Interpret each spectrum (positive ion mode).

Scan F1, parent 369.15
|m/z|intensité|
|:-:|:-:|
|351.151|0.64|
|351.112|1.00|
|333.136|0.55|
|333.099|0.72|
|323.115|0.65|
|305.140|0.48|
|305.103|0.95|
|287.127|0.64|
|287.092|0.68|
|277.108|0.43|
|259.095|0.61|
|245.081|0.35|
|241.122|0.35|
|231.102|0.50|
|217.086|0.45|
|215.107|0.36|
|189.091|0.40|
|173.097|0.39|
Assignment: Unassigned. It comes off at 3.4 min.

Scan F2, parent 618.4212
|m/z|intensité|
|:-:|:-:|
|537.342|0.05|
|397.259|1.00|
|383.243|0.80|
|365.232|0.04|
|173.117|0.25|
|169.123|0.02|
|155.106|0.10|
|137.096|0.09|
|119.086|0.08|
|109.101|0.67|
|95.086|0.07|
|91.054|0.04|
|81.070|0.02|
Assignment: Small ions: 173.117 C9H17O3+, 119.086 C9H11+, 109.101 C8H13+. It comes off at 10.8 min.

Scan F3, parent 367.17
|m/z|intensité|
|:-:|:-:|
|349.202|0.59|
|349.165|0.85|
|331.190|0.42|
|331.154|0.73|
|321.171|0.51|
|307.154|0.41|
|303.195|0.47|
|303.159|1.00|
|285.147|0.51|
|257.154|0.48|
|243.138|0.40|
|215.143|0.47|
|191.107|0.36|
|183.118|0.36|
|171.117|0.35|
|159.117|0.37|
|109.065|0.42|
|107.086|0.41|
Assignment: Small ions: 159.117 C12H15+, 109.065 C7H9O+, 107.086 C8H11+. It comes off at 7.3 min.

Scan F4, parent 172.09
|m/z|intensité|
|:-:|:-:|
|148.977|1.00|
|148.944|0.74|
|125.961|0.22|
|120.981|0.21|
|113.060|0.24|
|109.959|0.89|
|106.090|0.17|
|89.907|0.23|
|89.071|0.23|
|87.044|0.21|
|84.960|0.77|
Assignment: No annotation. It comes off at 0.6 min.

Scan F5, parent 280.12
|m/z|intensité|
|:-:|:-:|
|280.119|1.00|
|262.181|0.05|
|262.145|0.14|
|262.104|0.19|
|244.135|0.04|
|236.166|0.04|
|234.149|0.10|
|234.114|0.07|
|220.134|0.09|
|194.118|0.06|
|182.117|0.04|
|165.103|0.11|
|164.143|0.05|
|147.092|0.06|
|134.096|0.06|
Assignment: Small ions: 165.103 C9H13N2O+, 147.092 C9H11N2+, 134.096 C9H12N+. It comes off at 0.7 min.

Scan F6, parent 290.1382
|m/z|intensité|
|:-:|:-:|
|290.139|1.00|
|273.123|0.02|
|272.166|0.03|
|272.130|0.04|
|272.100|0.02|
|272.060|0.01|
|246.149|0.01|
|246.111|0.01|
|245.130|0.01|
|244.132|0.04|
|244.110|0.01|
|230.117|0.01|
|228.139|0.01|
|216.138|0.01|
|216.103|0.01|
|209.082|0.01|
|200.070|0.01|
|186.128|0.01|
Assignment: Not annotated. It comes off at 2.6 min.

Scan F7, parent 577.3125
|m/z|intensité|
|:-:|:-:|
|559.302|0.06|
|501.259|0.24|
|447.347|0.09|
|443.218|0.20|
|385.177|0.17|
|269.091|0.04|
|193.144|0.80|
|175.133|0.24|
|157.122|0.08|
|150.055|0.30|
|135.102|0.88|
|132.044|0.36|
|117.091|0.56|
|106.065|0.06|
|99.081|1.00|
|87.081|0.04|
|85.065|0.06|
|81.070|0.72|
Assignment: Small ions: 135.102 C6H15O3+, 99.081 C6H11O+, 81.070 C6H9+. It comes off at 8.2 min.

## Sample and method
Source given for the study: environmental samples
Instrument: Q Exactive
Study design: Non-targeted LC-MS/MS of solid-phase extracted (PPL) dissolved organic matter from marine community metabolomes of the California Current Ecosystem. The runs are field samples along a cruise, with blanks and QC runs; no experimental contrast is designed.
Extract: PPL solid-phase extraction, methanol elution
Material: seawater dissolved organic matter
Method: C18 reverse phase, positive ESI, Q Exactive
Latitude and longitude as deposited: 34.85 N, 121.44 W
Title: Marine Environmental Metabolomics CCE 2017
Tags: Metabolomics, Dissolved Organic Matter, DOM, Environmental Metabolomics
